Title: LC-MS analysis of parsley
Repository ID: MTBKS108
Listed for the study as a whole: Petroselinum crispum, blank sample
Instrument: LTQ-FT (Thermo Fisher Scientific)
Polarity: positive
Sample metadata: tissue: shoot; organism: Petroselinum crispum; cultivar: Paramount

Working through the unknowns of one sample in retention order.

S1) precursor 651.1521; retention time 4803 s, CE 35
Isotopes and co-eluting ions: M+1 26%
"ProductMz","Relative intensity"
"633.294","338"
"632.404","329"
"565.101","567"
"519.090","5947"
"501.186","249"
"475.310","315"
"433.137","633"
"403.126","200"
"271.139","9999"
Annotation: Tentative formulas, best first: C24H31N2O19+ (80% of fragment height). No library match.

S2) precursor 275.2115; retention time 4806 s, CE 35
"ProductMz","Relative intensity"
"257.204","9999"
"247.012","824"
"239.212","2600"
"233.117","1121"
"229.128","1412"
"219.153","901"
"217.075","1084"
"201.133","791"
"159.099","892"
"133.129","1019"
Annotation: Tentative composition C17H27N2O+.

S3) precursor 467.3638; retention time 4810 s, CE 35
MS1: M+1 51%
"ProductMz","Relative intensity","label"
"449.382","807",""
"234.185","9999","C15H24NO+"
Annotation: Tentative composition C30H47N2O2+. Estimated probability 0.54.

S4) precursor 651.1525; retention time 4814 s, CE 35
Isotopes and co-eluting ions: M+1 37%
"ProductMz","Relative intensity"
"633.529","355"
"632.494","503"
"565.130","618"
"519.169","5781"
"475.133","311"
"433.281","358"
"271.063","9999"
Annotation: The ion is C29H31O17+. A better scan would help confirm this.

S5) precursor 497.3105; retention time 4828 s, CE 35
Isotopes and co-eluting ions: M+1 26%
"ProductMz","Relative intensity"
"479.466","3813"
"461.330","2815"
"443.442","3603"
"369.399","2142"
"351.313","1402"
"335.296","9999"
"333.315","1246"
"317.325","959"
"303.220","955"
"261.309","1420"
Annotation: Tentative composition C27H45O8+. Some main peaks are unassigned, so the spectrum may be mixed.

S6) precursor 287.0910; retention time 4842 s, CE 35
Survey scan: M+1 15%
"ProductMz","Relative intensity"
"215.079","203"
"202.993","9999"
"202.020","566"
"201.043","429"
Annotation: Tentative composition C16H15O5+. A better scan would help confirm this. Some main peaks are unassigned, so the spectrum may be mixed.

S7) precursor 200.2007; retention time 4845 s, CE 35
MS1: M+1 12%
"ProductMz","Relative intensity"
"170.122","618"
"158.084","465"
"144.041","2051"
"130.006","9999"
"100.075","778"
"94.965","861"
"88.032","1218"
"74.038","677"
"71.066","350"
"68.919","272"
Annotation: Tentative composition C12H26NO+. Some main peaks are unassigned, so the spectrum may be mixed.

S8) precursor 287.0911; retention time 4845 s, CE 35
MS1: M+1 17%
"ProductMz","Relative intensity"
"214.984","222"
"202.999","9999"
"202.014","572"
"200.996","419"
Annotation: Tentative composition C16H15O5+. A better scan would help confirm this.

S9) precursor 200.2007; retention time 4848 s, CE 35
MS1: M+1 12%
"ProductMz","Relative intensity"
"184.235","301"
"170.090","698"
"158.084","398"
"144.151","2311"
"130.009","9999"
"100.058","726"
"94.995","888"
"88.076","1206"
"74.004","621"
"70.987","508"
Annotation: Tentative composition C12H26NO+. Some main peaks are unassigned, so the spectrum may be mixed.

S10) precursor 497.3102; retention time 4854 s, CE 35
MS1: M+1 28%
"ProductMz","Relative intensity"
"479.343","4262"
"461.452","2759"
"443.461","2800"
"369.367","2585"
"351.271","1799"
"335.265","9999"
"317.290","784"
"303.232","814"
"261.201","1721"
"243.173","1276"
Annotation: Tentative composition C27H45O8+. Some main peaks are unassigned, so the spectrum may be mixed.

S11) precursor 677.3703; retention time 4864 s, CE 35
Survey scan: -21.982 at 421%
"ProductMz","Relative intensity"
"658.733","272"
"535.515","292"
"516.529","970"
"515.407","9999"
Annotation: Tentative formulas, best first: C35H60NaO7P2+ (62% of fragment height). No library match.

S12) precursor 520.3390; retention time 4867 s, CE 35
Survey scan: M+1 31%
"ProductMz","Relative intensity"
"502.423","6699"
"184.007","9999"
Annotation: Tentative composition C26H51NO7P+. Estimated probability 0.72.

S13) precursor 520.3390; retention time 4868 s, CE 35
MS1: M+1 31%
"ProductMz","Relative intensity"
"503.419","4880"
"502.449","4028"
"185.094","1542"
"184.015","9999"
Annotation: Tentative composition C26H51NO7P+. A better scan would help confirm this.

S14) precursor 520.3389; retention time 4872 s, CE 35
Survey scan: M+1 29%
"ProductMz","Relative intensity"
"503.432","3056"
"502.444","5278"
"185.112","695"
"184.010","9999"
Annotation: Tentative composition C26H51NO7P+. A better scan would help confirm this. Some main peaks are unassigned, so the spectrum may be mixed.

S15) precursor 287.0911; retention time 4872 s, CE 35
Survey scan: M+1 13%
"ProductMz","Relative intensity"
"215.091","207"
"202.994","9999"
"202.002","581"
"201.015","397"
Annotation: Tentative composition C16H15O5+. A better scan would help confirm this. Some main peaks are unassigned, so the spectrum may be mixed.

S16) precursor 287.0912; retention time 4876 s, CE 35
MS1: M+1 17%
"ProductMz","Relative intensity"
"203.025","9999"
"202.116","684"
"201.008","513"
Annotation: The ion is C16H15O5+. A better scan would help confirm this. Some main peaks are unassigned, so the spectrum may be mixed.

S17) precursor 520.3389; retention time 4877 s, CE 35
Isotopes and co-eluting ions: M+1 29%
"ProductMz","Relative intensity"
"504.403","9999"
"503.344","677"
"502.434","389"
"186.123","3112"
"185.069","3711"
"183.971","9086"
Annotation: Tentative composition C26H51NO7P+. A better scan would help confirm this. Some main peaks are unassigned, so the spectrum may be mixed.

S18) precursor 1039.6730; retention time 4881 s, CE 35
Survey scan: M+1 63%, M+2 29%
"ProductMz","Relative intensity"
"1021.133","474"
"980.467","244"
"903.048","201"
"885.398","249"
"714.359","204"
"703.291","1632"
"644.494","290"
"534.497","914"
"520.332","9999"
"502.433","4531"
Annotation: Tentative composition C52H101N2O14P2+. Another ion of the same compound would help confirm this. Some main peaks are unassigned, so the spectrum may be mixed.

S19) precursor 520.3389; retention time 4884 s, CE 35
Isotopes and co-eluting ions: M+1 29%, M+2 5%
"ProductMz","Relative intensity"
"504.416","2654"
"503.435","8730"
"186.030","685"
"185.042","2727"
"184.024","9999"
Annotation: Tentative composition C26H51NO7P+. A better scan would help confirm this. Some main peaks are unassigned, so the spectrum may be mixed.

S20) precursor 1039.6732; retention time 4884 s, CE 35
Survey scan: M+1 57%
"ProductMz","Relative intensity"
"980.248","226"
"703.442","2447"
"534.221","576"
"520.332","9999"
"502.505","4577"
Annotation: Tentative composition C52H101N2O14P2+. Another ion of the same compound would help confirm this. Some main peaks are unassigned, so the spectrum may be mixed.

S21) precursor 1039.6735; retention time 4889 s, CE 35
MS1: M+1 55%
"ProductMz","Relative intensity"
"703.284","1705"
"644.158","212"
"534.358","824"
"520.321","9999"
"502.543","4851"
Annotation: Tentative composition C52H101N2O14P2+. Another ion of the same compound would help confirm this. Some main peaks are unassigned, so the spectrum may be mixed.

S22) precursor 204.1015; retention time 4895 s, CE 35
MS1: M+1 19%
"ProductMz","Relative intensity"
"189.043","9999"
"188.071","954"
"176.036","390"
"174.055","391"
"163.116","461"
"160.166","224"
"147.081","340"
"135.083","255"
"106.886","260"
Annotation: Tentative composition C12H14NO2+. A better scan would help confirm this. Some main peaks are unassigned, so the spectrum may be mixed.

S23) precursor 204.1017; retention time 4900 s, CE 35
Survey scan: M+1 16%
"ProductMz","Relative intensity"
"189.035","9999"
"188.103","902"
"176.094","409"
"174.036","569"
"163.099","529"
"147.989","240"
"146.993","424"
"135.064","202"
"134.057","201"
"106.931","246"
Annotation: Tentative composition C12H14NO2+. A better scan would help confirm this. Some main peaks are unassigned, so the spectrum may be mixed.

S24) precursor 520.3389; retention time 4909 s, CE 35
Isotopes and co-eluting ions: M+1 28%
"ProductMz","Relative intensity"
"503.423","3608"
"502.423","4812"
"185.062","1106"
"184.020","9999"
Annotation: Tentative composition C26H51NO7P+. A better scan would help confirm this. Some main peaks are unassigned, so the spectrum may be mixed.

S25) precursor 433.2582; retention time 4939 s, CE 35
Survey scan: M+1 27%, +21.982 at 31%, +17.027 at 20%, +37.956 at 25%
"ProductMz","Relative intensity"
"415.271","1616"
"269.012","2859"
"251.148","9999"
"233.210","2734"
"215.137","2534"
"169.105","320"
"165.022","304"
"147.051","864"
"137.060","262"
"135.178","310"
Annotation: Tentative composition C25H37O6+. A better scan would help confirm this.

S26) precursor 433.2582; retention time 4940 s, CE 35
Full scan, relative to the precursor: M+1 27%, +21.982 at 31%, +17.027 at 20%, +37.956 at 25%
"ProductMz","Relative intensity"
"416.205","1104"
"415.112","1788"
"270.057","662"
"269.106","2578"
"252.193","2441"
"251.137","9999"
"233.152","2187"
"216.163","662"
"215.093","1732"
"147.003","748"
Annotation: Tentative composition C25H37O6+. A better scan would help confirm this. Some main peaks are unassigned, so the spectrum may be mixed.

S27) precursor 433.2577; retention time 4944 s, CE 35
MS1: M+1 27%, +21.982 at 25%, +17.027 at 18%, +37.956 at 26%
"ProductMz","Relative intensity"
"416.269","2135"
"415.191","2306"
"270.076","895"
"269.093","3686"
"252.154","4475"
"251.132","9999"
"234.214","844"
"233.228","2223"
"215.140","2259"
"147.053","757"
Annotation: Tentative composition C25H37O6+. A better scan would help confirm this. Some main peaks are unassigned, so the spectrum may be mixed.

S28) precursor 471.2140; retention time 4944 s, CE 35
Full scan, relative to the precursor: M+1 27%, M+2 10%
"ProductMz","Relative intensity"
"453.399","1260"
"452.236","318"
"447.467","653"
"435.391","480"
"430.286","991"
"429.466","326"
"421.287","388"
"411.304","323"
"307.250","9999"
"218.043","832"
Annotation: Tentative composition C25H36KO6+. Another ion of the same compound would help confirm this. Some main peaks are unassigned, so the spectrum may be mixed.

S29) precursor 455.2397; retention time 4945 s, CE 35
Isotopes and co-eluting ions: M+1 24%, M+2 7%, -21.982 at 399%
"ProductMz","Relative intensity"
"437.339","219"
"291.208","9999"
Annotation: Tentative composition C25H36NaO6+. Another ion of the same compound would help confirm this. Estimated probability 0.78.

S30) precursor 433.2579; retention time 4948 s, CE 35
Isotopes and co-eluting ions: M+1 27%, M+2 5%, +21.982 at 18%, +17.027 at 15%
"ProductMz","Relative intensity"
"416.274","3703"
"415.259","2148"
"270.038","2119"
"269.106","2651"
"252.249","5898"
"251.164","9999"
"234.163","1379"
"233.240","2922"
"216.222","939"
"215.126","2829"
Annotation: Tentative composition C25H37O6+. Some main peaks are unassigned, so the spectrum may be mixed.
